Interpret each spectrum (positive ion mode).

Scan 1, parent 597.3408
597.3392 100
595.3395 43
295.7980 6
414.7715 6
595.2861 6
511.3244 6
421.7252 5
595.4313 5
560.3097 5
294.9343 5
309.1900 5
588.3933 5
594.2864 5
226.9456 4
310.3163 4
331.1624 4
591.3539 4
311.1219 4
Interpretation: Composition C30H54KO9+; not identified further. Another ion of the same compound would help confirm this. Retention 12.0 min.

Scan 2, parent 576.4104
576.4096 100 C30H58NO9+ precursor
559.3843 36 C30H55O9+
560.3872 12
233.1896 9
277.2154 8 C18H29O2+ from *CCOCCOc1ccc(C(C)(C)CC(C)(C)C)cc1
133.0849 7 C6H13O3+ from *CCOCCOCCO
89.0595 7 C4H9O2+ from *CCOCCO
447.2574 6 C22H39O9+ from *c1ccc(OCCOCCOCCOCCOCCOCCOCCOCCO)cc1
177.1134 4
165.0897 3 C10H13O2+
121.0654 3 C8H9O+
147.0797 2 C10H11O+
561.3856 2
221.1379 2 C10H21O5+ from *CCOCCOCCOCCOCCO
209.1176 2 C12H17O3+
448.2594 2
321.2431 2
234.1936 2
Interpretation: [M+NH4]+ of C30H54O9, probably Anapoe-X-114, CC(C)(C)CC(C)(C)c1ccc(OCCOCCOCCOCCOCCOCCOCCOCCO)cc1. Class: Benzene and substituted derivatives. Estimated probability 0.75. Retention 12.0 min.
Structure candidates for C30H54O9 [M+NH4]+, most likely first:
Anapoe-X-114, CC(C)(C)CC(C)(C)c1ccc(OCCOCCOCCOCCOCCOCCOCCOCCO)cc1 (0.75)
CCCCCCCCc1ccc(OCCOCCOCCOCCOCCOCCOCCOCCO)cc1 (0.04)
other (0.21)

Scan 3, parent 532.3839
532.3842 100 C28H54NO8+ precursor
515.3572 69 C28H51O8+
516.3621 21
403.2310 16 C20H35O8+ from *c1ccc(OCCOCCOCCOCCOCCOCCOCCO)cc1
133.0856 12
233.1887 11
277.2155 11 C18H29O2+ from *CCOCCOc1ccc(C(C)(C)CC(C)(C)C)cc1
89.0595 10
165.0894 7 C10H13O2+
177.1128 7
121.0638 5 C8H9O+
147.0787 4 C10H11O+
517.3661 4
404.2353 3
278.2190 3
209.1160 3 C12H17O3+
321.2447 3
Interpretation: [M+NH4]+ of C28H50O8, probably CC(C)(C)CC(C)(C)c1ccc(OCCOCCOCCOCCOCCOCCOCCO)cc1. Class: Benzene and substituted derivatives. Estimated probability 0.76. Retention 12.0 min.
Structure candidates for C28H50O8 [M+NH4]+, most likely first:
CC(C)(C)CC(C)(C)c1ccc(OCCOCCOCCOCCOCCOCCOCCO)cc1 (0.76)
CCCCCC(C)(C)c1ccc(OCCOCCOCCOCCOCCOCCOCCO)cc1 (0.04)
other (0.20)

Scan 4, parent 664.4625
664.4622 100 C34H66NO11+ precursor
647.4401 21 C34H63O11+
233.1892 13
277.2172 13 C18H29O2+
133.0855 11 C6H13O3+
648.4398 9
89.0593 9 C4H9O2+
177.1106 5
147.0796 5 C10H11O+
121.0649 4 C8H9O+
165.0908 3 C10H13O2+
278.2186 3
649.4359 3
87.0441 2 C4H7O2+
321.2414 2 C20H33O3+
265.1601 2 C19H21O+
150.0669 1
135.0811 1 C9H11O+
Interpretation: [M+NH4]+ of C34H62O11; best candidate, uncertain: Oxtoxynol-10, CC(C)(C)CC(C)(C)c1ccc(OCCOCCOCCOCCOCCOCCOCCOCCOCCOCCO)cc1. Class: Benzene and substituted derivatives. Estimated probability 0.60. Retention 12.0 min.
Structure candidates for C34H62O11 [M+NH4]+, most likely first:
Oxtoxynol-10, CC(C)(C)CC(C)(C)c1ccc(OCCOCCOCCOCCOCCOCCOCCOCCOCCOCCO)cc1 (0.60)
CCCCCCCCc1ccc(OCCOCCOCCOCCOCCOCCOCCOCCOCCOCCO)cc1 (0.10)
CCCCCC(C)(C)c1ccc(OCCOCCOCCOCCOCCOCCOCCOCCOCCOCCO)cc1 (0.04)
other (0.26)

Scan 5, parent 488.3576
471.3324 100 C26H47O7+
488.3578 81 C26H50NO7+ precursor
359.2076 37 C18H31O7+ from *c1ccc(OCCOCCOCCOCCOCCOCCO)cc1
233.1895 22
133.0846 18
89.0596 18
277.2160 16
472.3331 15
121.0644 13 C8H9O+
165.0904 11 C10H13O2+
360.2117 10
177.1112 7
473.3371 6
234.1945 5
147.0799 5 C10H11O+
209.1159 4 C12H17O3+
Interpretation: [M+NH4]+ of C26H46O7, probably CC(C)(C)CC(C)(C)c1ccc(OCCOCCOCCOCCOCCOCCO)cc1. Class: Benzene and substituted derivatives. Estimated probability 0.76. Retention 12.0 min.
Structure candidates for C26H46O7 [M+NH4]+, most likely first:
CC(C)(C)CC(C)(C)c1ccc(OCCOCCOCCOCCOCCOCCO)cc1 (0.76)
other (0.24)

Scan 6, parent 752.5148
752.5148 100 C38H74NO13+ precursor
735.4854 13 C38H71O13+
233.1892 12
133.0863 9 C6H13O3+
89.0602 7 C4H9O2+
277.2136 6 C18H29O2+
736.4915 5
234.1945 3
165.0902 3 C10H13O2+
177.1113 2
259.2097 2
135.0802 2 C9H11O+
147.0804 2 C10H11O+
685.3835 2
121.0611 2
321.2344 2
199.0933 1
253.1426 1 C14H21O4+
Interpretation: [M+NH4]+ of C38H70O13; a weak lead is CC(C)(C)CC(C)(C)c1ccc(OCCOCCOCCOCCOCCOCCOCCOCCOCCOCCOCCOCCO)cc1 or something close to it. Estimated probability 0.51. Retention 12.0 min.
Structure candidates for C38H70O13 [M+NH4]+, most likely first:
CC(C)(C)CC(C)(C)c1ccc(OCCOCCOCCOCCOCCOCCOCCOCCOCCOCCOCCOCCO)cc1 (0.45)
CCCCCCCCc1ccc(OCCOCCOCCOCCOCCOCCOCCOCCOCCOCCOCCOCCO)cc1 (0.12)
other (0.43)

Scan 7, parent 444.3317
427.3059 100 C24H43O6+
315.1805 82 C16H27O6+ from *c1ccc(OCCOCCOCCOCCOCCO)cc1
444.3307 43 C24H46NO6+ precursor
428.3124 22
121.0640 14 C8H9O+
89.0603 11
277.2172 9
316.1820 8
133.0841 8
165.0927 8
233.1904 6
429.3150 5
321.2440 4
177.1135 4
Interpretation: [M+NH4]+ of C24H42O6, probably CC(C)(C)CC(C)(C)c1ccc(OCCOCCOCCOCCOCCO)cc1. Class: Benzene and substituted derivatives. Estimated probability 0.75. Retention 12.1 min.
Structure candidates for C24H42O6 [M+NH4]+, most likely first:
CC(C)(C)CC(C)(C)c1ccc(OCCOCCOCCOCCOCCO)cc1 (0.75)
CCCCCC(C)(C)c1ccc(OCCOCCOCCOCCOCCO)cc1 (0.05)
other (0.20)

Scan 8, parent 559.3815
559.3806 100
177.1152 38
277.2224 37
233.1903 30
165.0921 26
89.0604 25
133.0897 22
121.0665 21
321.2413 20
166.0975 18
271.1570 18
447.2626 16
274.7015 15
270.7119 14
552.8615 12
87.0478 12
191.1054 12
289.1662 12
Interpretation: Tentative composition C30H55O9+. This scan alone may not settle the call. Retention 12.1 min.

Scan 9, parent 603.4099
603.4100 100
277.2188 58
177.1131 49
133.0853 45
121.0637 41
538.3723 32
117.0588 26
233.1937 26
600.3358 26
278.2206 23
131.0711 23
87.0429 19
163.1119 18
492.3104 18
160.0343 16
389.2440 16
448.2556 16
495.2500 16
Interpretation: Tentative composition C32H59O10+. This scan alone may not settle the call. Retention 12.1 min.

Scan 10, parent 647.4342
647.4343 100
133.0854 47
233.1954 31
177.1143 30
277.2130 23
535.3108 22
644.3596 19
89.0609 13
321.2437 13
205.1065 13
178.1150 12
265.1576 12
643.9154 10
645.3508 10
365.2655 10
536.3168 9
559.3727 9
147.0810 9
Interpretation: Tentative composition C34H63O11+. Retention 12.1 min.

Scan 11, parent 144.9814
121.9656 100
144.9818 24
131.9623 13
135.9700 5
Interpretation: Reads as inorganic or metal-containing ion. Estimated probability 0.80. Retention 12.1 min.

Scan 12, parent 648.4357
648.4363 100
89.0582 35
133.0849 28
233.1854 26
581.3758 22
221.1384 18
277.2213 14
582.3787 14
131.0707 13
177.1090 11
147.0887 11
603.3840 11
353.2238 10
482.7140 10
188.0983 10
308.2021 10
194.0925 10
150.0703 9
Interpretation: Tentative composition C34H63O11+. What was isolated is the M+1 isotope of that ion. Retention 12.1 min.

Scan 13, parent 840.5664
840.5687 100
233.1892 25
669.4087 13 C32H61O14+
277.2155 12 C18H29O2+
823.5427 9 C42H79O15+
89.0582 9 C4H9O2+
133.0857 8 C6H13O3+
824.5466 7
670.4219 4
278.2273 4
259.1988 4
163.1150 4
177.1110 3
234.1957 3
271.1507 3 C14H23O5+
247.2033 3 C17H27O+
361.2409 3
199.0957 2 C10H15O4+
Interpretation: Tentative composition C42H82NO15+. Estimated probability 0.58. Retention 12.2 min.
Structure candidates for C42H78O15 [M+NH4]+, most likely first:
Triton X-100.14, CC(C)(C)CC(C)(C)c1ccc(OCCOCCOCCOCCOCCOCCOCCOCCOCCOCCOCCOCCOCCOCCO)cc1 (0.18)
CCCCCCCCc1ccc(OCCOCCOCCOCCOCCOCCOCCOCCOCCOCCOCCOCCOCCOCCO)cc1 (0.07)
other (0.75)

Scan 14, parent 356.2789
227.1274 100 C12H19O4+
121.0622 25
228.1241 11 C11H18NO4+
89.0608 11
113.1399 11
139.0517 9
165.0907 9 C10H13O2+
163.1260 8
190.9051 8
353.2215 7
227.2595 7
229.0339 6
310.8664 6
277.2174 6 C18H29O2+
339.2446 6
227.8246 5
190.9231 5
254.8935 5
Interpretation: Tentative composition C20H38NO4+. Estimated probability 0.90. Retention 12.2 min.

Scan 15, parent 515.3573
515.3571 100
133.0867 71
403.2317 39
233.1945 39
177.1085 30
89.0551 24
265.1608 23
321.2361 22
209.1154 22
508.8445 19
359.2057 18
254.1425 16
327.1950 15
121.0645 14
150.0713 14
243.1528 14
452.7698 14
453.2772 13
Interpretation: Tentative composition C28H51O8+. This scan alone may not settle the call. Retention 12.2 min.

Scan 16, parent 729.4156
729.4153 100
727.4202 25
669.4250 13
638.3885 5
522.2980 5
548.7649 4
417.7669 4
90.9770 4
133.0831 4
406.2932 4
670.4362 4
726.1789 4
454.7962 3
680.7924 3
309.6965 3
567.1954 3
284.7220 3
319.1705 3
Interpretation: Tentative composition C36H66KO12+. Another ion of the same compound would help confirm this. Retention 12.2 min.

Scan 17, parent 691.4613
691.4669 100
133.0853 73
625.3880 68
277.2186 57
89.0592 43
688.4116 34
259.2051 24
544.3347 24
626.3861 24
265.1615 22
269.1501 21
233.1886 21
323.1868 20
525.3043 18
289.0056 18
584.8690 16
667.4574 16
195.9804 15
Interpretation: Tentative composition C36H67O12+. Retention 12.3 min.

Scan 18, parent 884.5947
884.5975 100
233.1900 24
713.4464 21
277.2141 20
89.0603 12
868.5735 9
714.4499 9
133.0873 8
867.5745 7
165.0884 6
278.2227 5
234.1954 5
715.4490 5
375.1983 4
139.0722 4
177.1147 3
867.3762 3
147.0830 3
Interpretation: Low-mass fragments fit 89.0603 C4H9O2+. Retention 12.3 min.

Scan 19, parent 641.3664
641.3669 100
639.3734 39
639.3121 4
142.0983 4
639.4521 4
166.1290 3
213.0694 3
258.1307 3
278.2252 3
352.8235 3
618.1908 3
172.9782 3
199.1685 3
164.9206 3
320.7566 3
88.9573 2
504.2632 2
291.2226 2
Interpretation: Composition C32H58KO10+; not identified further. Another ion of the same compound would help confirm this. Retention 12.3 min.

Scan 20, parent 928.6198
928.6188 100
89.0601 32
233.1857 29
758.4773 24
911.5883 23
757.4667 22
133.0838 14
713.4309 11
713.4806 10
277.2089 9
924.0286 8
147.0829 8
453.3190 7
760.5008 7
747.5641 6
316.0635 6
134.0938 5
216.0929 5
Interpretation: Mass differences fit NH3 to 911.5883. Low-mass fragments fit 89.0601 C4H9O2+. Retention 12.3 min.

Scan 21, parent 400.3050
271.1532 100 C14H23O5+
383.2763 35 C22H39O5+
121.0653 19 C8H9O+
89.0585 10
165.0914 9 C10H13O2+
272.1558 8
133.0850 8
233.1904 6
Interpretation: [M+NH4]+ of C22H38O5; best candidate, uncertain: Triton X-45(n=4), CC(C)(C)CC(C)(C)c1ccc(OCCOCCOCCOCCO)cc1. Class: Benzene and substituted derivatives. Estimated probability 0.67. Retention 12.3 min.
Structure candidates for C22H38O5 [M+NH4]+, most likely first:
Triton X-45(n=4), CC(C)(C)CC(C)(C)c1ccc(OCCOCCOCCOCCO)cc1 (0.67)
CCCCCC(C)(C)c1ccc(OCCOCCOCCOCCO)cc1 (0.03)
other (0.30)

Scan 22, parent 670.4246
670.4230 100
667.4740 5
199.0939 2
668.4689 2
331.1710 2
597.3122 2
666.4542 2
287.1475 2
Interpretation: Tentative composition C28H64NO16+. Another ion of the same compound would help confirm this. Retention 12.4 min.

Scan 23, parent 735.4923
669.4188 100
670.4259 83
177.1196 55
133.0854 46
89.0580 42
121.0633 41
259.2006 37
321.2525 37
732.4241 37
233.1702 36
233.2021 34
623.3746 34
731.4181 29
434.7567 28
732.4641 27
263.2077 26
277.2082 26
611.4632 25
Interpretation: Tentative composition C38H71O13+. This scan alone may not settle the call. Retention 12.4 min.

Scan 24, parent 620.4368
620.4357 100 C32H62NO10+ precursor
603.4104 26 C32H59O10+
604.4138 10
277.2153 8 C18H29O2+
133.0858 7 C6H13O3+
233.1899 6
89.0591 5 C4H9O2+
177.1122 3
491.2829 3 C24H43O10+
605.4154 2
165.0907 2 C10H13O2+
147.0806 2 C10H11O+
121.0646 2 C8H9O+
278.2169 1
209.1155 1 C12H17O3+
321.2430 1 C20H33O3+
234.1927 1
221.1373 1 C10H21O5+
Interpretation: [M+NH4]+ of C32H58O10; best candidate, uncertain: Igepal CA, CC(C)(C)CC(C)(C)c1ccc(OCCOCCOCCOCCOCCOCCOCCOCCOCCO)cc1. Class: Benzene and substituted derivatives. Estimated probability 0.60. Retention 12.5 min.
Structure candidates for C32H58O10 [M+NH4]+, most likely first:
Igepal CA, CC(C)(C)CC(C)(C)c1ccc(OCCOCCOCCOCCOCCOCCOCCOCCOCCO)cc1 (0.60)
CCCCCCCCc1ccc(OCCOCCOCCOCCOCCOCCOCCOCCOCCO)cc1 (0.13)
other (0.27)

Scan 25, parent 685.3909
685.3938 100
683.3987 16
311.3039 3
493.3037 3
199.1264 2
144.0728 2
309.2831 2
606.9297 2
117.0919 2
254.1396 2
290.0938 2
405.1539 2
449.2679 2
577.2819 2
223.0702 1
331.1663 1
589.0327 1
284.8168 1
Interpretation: Tentative composition C34H62KO11+. Another ion of the same compound would help confirm this. Retention 12.5 min.

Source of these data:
Source: Citrus sinensis
Mass spectrometer: maXis 4G
Sample: material: leaf; extract: ethanol (100%)
Dataset: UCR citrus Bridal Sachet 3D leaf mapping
Keywords: citrus, orange, HLB, greening, leaf
